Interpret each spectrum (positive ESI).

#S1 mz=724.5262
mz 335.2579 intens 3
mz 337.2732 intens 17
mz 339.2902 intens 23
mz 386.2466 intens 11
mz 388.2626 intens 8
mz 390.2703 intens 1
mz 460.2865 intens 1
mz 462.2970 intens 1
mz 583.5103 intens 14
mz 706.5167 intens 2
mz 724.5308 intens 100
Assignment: A weak lead: PE O-36:5, C41H74NO7P, [M+H]+. Estimated probability 0.64. Retention time: 387 s.
Fragment ions: 724.5308 = C41H75NO7P+ precursor | 706.5167 = C41H73NO6P+ | 583.5103 = C39H67O3+ | 462.2970 = C23H45NO6P+ | 339.2902 = C21H39O3+ | 337.2732 = C21H37O3+ | 335.2579 = C21H35O3+

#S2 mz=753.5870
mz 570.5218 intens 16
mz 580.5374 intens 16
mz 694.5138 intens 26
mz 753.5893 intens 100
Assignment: Ion C41H83N2NaO6P+, likely [M+Na]+ of C41H83N2O6P; structure open. Class: Sphingolipids. Estimated probability 0.86. Retention time: 393 s.
Fragment ions: 753.5893 = C41H83N2NaO6P+ precursor | 694.5138 = C38H74NNaO6P+

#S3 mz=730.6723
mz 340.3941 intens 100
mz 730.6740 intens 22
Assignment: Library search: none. Tentative formulas, best first: C47H88NO4+ (score 0.75, explains 83%). Retention time: 390 s.

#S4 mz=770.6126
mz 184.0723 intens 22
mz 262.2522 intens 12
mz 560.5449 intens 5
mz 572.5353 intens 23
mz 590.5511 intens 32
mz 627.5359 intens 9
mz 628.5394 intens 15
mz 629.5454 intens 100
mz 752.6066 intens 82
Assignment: Ion C44H84NO9+, likely [M+H]+ of C44H83NO9; structure open. Class: Sphingolipids. A better scan would help confirm this. Estimated probability 0.86. Retention time: 407 s.
Fragment ions: 752.6066 = C44H82NO8+ | 629.5454 = C41H73O4+ | 628.5394 = C41H72O4+• | 627.5359 = C41H71O4+ | 590.5511 = C38H72NO3+ | 262.2522 = C18H32N+ | 184.0723 = C9H12O4+•

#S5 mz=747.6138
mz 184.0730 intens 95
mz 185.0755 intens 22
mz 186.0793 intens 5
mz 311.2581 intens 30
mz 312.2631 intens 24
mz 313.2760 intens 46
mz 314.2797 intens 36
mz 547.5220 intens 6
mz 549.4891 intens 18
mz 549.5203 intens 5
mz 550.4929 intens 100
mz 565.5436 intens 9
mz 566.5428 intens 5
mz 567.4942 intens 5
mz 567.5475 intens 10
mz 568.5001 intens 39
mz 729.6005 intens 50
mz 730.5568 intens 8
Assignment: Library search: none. No formula scored well. Mass differences fit H2O to 729.6005, C6H12O6 to 567.5475. Retention time: 398 s.

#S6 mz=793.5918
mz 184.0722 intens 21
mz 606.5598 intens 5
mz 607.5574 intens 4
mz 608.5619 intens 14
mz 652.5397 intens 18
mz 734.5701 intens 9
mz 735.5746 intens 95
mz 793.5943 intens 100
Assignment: Ion formula probably C46H83NO7P+. The selected precursor is its M+1 isotope peak. Retention time: 393 s.

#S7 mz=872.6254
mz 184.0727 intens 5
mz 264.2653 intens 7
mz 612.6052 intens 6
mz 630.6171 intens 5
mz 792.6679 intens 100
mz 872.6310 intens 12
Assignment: Ion formula probably C48H90NO10S+. Estimated probability 0.62. Retention time: 409 s.
Fragment ions: 872.6310 = C48H90NO10S+ precursor | 792.6679 = C48H90NO7+ | 630.6171 = C42H80NO2+ | 612.6052 = C42H78NO+

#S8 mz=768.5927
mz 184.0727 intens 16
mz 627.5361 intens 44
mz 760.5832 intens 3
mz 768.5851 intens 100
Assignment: Ion C44H83NO7P+, likely [M+H]+ of C44H82NO7P; structure open. Estimated probability 0.75. Retention time: 400 s.
Fragment ions: 768.5851 = C44H83NO7P+ precursor | 627.5361 = C41H71O4+ | 184.0727 = C5H15NO4P+

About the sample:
Source: Mus musculus
Study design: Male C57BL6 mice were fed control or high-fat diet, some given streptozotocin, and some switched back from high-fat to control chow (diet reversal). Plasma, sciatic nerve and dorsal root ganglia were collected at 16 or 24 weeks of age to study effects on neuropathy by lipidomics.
Material: sciatic nerve
Strain: C57BL/6
Time: 24 weeks of age
Treatment: high-fat diet, diet reversed to control
Dataset: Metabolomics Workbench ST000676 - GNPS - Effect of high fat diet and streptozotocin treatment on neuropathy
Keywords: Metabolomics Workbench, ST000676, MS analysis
